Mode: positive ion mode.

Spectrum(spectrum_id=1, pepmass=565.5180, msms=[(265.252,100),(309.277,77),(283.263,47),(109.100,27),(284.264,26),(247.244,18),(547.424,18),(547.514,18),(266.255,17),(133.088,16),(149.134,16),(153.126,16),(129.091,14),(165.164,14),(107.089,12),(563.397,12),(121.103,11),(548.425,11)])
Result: Tentative composition C36H69O4+. Estimated probability 0.90. tR 8.0 min.
Peak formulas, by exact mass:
  309.277 C20H37O2+
  283.263 C18H35O2+
  265.252 C18H33O+
  247.244 C18H31+
  165.164 C12H21+
  153.126 C10H17O+
  149.134 C11H17+
  129.091 C7H13O2+
  109.100 C8H13+

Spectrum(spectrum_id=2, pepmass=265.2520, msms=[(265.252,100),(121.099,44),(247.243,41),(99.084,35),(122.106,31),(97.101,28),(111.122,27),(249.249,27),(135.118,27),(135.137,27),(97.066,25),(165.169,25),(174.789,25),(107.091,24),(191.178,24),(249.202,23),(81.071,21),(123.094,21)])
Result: Ion formula C18H33O+; adduct and structure open. Some main peaks are unassigned, so the spectrum may be mixed. tR 8.0 min.

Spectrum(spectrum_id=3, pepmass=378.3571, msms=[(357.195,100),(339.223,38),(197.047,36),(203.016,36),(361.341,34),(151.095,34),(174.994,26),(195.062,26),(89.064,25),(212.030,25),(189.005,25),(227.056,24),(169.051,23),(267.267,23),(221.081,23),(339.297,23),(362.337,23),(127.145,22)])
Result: Tentative composition C21H48NO4+. This scan alone may not settle the call. Some main peaks are unassigned, so the spectrum may be mixed. tR 8.0 min.

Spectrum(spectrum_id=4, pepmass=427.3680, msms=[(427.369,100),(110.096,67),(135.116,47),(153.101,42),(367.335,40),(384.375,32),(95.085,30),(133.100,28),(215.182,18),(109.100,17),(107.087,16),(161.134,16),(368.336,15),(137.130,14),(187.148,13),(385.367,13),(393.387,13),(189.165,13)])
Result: Tentative formulas, best first: C28H47N2O+ (score 0.54, explains 74%). The first would be C28H46N2O as [M+H]+. Assuming C28H47N2O+: fragments: 367.335 C27H43+, 189.165 C14H21+, 187.148 C14H19+, 161.134 C12H17+, 153.101 C8H13N2O+, 135.116 C10H15+, 133.100 C10H13+, 110.096 C7H12N+, 109.100 C8H13+, 107.087 C8H11+, 95.085 C7H11+. tR 8.0 min.

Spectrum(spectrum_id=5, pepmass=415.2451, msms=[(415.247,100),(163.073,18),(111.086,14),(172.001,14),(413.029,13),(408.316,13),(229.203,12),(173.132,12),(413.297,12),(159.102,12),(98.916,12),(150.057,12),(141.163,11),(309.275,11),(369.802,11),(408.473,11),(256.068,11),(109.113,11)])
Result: Tentative composition C23H36NaO5+. Another ion of the same compound would help confirm this. tR 8.0 min.

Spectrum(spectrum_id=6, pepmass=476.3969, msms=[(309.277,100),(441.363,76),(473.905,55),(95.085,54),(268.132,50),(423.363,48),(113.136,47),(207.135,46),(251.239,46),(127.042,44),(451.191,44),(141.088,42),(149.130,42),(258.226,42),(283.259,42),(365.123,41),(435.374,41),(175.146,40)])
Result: Tentative composition C26H54NO6+. This scan alone may not settle the call. Some main peaks are unassigned, so the spectrum may be mixed. tR 8.1 min.

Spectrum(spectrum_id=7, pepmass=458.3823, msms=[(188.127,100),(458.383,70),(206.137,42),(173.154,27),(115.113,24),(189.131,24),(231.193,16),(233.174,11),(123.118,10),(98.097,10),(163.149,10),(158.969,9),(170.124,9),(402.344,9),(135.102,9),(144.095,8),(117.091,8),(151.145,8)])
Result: Low-mass fragments fit 163.149 C12H19+, 123.118 C9H15+, 98.097 C6H12N+. Tentative formulas, best first: C26H52NO5+ (score 0.42, explains 61%). tR 8.1 min.

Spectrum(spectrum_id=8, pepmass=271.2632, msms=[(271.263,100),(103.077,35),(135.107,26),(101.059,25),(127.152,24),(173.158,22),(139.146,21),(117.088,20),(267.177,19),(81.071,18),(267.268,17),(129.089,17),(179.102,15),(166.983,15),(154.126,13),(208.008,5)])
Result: Tentative composition C17H35O2+. Some main peaks are unassigned, so the spectrum may be mixed. tR 8.1 min.

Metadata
Sample origin: Homo sapiens
Acquired on: maXis
Sample: clinical group: healthy; treatment: common beauty products applied; method: C18 positive ESI, maXis Q-TOF; material: skin swab, Face; time: week 5.5
Dataset: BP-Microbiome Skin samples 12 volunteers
